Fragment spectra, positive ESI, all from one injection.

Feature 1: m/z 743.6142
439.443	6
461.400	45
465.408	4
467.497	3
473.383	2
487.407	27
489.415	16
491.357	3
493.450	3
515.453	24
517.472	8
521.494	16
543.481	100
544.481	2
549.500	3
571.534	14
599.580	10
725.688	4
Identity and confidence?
Ion formula probably C45H84NaO6+. A better scan would help confirm this. It comes off at 26.0 min.

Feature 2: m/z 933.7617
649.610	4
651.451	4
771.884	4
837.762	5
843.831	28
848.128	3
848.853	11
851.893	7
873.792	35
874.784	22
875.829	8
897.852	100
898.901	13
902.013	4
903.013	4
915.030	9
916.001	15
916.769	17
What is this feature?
Ion formula probably C59H101N2O6+. This ion alone may not settle the call. It comes off at 26.0 min.

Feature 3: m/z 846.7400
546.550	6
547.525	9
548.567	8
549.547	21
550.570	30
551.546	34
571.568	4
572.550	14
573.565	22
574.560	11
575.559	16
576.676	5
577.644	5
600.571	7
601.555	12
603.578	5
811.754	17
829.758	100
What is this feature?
Ion formula probably C53H98NO6+. What was isolated is the M+2 isotope of that ion. It comes off at 26.9 min.

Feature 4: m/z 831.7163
184.101	7
355.096	10
495.493	15 C36H63+
503.531	9 C34H67N2+
509.372	6
527.516	6 C32H67N2O3+
549.518	31
550.562	8
575.625	10 C39H79N2+
604.462	6
625.614	100 C40H81O4+
626.552	10 C41H72NO3+
635.563	8 C40H75O5+
771.698	46 C49H91N2O4+ (C2H4O2 lost)
772.652	18
773.782	7
813.790	27
814.902	29
Annotation?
Ion formula probably C51H95N2O6+. This ion alone may not settle the call. It comes off at 26.1 min.

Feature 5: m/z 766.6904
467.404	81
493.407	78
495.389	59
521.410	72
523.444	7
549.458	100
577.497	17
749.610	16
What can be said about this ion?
Ion formula probably C47H92NO6+. Much of the strong signal is not assigned to this ion. It comes off at 26.6 min.

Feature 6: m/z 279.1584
96.933	2
97.125	2
126.856	2
128.866	2
149.023	100 C8H5O3+
252.203	2
262.181	5
What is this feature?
Likely formula C16H22O4 ([M+H]+, ion C16H23O4+). It comes off at 26.2 min.
Chance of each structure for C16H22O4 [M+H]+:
- Diisobutyl phthalate, CC(C)COC(=O)c1ccccc1C(=O)OCC(C)C 29%
- Dibutyl phthalate, CCCCOC(=O)c1ccccc1C(=O)OCCCC 6%
- Octyl hydrogen phthalate, CCCCCCCCOC(=O)c1ccccc1C(=O)O 5%
- MEHP, CCCCC(CC)COC(=O)c1ccccc1C(=O)O 5%
- something else 55%

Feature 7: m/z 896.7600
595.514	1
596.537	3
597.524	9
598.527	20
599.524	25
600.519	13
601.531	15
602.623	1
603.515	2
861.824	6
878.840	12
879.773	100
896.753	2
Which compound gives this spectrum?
Ion formula probably C57H100NO6+. What was isolated is the M+2 isotope of that ion. It comes off at 26.4 min.

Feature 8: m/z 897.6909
301.216	1
592.508	1
593.464	2
595.487	3
597.463	7 C40H62NaO2+
613.508	3
614.490	4
615.506	4
616.646	2
617.487	42 C40H66NaO3+
618.641	5
619.468	100 C39H64NaO4+
620.462	10
621.465	3
640.482	2
641.546	3
837.662	2
838.707	1
Which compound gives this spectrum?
Ion formula probably C57H94NaO6+. It comes off at 26.0 min.

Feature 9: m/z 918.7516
285.156	3
287.190	4
317.176	3
335.212	2
337.214	6 C23H29O2+
547.466	2
595.546	3
597.498	100
599.472	61 C41H61NO2+•
601.522	3
619.547	6 C43H71O2+
621.463	35
623.476	21
625.528	2
637.484	2
883.705	9
901.719	100
918.738	4
What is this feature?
Ion formula probably C59H100NO6+. It comes off at 26.2 min.

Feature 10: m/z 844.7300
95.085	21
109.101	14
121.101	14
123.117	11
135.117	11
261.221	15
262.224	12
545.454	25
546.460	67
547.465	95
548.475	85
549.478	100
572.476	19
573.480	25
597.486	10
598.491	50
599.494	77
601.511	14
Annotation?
Ion formula probably C53H96NO6+. What was isolated is the M+2 isotope of that ion. It comes off at 26.4 min.

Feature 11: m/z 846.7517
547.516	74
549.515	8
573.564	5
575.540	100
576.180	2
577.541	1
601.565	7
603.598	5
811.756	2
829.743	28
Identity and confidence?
Ion formula probably C53H100NO6+. It comes off at 27.1 min.

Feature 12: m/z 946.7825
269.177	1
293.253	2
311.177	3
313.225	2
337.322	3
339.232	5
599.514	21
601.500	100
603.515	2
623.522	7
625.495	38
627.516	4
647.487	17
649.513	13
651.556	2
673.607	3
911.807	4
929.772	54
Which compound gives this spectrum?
Ion formula probably C61H104NO6+. It comes off at 26.9 min.

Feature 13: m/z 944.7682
269.191	3
285.159	1
287.197	3
311.308	1
337.256	13
339.394	1
573.624	1
597.503	6 C43H65O+
599.514	31
601.510	2
621.545	3
623.507	100 C44H65NO+•
625.512	7
645.592	2
647.513	12 C39H69NO6+•
649.631	3
909.741	4
927.754	50
Best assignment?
Ion formula probably C61H102NO6+. A better scan would help confirm this. It comes off at 26.5 min.

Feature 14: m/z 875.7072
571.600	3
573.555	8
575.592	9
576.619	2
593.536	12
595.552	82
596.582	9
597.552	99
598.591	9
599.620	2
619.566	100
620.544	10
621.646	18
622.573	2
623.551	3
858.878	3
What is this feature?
The ion is C55H96NaO6+. A better scan would help confirm this. It comes off at 26.9 min.

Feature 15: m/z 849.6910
547.456	11
567.425	6
569.419	100
570.403	8
571.403	4
573.488	2
593.428	3
595.435	24 C36H60NaO5+
596.406	2
597.445	2
599.497	6
621.447	62 C38H62NaO5+
622.470	5
623.529	4
832.750	1
Annotation?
Ion formula probably C53H94NaO6+. It comes off at 26.7 min.

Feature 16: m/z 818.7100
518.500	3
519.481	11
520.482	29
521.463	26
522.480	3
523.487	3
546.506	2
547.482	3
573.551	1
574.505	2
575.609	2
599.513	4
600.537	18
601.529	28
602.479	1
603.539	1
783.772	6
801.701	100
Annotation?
Ion formula probably C51H94NO6+. What was isolated is the M+2 isotope of that ion. It comes off at 26.2 min.

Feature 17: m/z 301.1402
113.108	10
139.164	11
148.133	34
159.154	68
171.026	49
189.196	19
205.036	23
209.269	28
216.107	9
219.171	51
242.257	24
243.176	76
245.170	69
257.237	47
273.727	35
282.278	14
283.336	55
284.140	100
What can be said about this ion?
Ion formula probably C16H22NaO4+. A better scan would help confirm this. It comes off at 26.0 min.

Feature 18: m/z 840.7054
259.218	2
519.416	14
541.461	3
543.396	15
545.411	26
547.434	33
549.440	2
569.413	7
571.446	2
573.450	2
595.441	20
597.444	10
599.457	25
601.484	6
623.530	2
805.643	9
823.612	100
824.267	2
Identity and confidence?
Ion formula probably C53H94NO6+. A better scan would help confirm this. Much of the strong signal is not assigned to this ion. It comes off at 25.9 min.

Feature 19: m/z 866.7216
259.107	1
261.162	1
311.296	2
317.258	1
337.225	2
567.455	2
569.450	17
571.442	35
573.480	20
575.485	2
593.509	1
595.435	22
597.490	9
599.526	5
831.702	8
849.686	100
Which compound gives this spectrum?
The ion is C55H96NO6+. It comes off at 25.9 min.

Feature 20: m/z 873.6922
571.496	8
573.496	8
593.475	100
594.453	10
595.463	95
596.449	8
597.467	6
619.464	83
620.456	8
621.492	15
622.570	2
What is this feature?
The ion is C55H94NaO6+. A better scan would help confirm this. It comes off at 26.3 min.

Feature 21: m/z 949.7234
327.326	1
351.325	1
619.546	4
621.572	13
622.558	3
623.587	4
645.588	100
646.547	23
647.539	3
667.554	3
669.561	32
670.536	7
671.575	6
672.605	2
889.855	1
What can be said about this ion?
The ion is C61H98NaO6+. A better scan would help confirm this. It comes off at 26.5 min.

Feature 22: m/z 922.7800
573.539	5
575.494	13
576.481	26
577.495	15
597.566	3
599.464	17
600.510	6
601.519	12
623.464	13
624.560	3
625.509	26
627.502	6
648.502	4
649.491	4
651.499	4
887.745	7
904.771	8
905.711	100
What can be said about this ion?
Ion formula probably C59H104NO6+. It comes off at 27.0 min.

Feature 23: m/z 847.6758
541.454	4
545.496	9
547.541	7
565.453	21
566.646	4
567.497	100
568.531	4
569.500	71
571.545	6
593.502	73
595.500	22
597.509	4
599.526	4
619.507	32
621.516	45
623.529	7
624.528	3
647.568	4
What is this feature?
The ion is C53H92NaO6+. A better scan would help confirm this. It comes off at 26.3 min.

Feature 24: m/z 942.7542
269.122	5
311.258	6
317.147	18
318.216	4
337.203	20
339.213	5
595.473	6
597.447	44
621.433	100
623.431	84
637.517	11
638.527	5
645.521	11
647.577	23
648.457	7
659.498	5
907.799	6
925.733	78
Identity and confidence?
Ion formula probably C61H100NO6+. It comes off at 26.2 min.

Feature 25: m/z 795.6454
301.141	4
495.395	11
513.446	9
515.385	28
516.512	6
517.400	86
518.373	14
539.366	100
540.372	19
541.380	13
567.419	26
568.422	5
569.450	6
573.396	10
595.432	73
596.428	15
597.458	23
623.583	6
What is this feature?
The ion is C49H88NaO6+. A better scan would help confirm this. It comes off at 26.2 min.

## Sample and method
Organism or sample type: Homo sapiens
Acquired on: LTQ Velos ETD
Preparation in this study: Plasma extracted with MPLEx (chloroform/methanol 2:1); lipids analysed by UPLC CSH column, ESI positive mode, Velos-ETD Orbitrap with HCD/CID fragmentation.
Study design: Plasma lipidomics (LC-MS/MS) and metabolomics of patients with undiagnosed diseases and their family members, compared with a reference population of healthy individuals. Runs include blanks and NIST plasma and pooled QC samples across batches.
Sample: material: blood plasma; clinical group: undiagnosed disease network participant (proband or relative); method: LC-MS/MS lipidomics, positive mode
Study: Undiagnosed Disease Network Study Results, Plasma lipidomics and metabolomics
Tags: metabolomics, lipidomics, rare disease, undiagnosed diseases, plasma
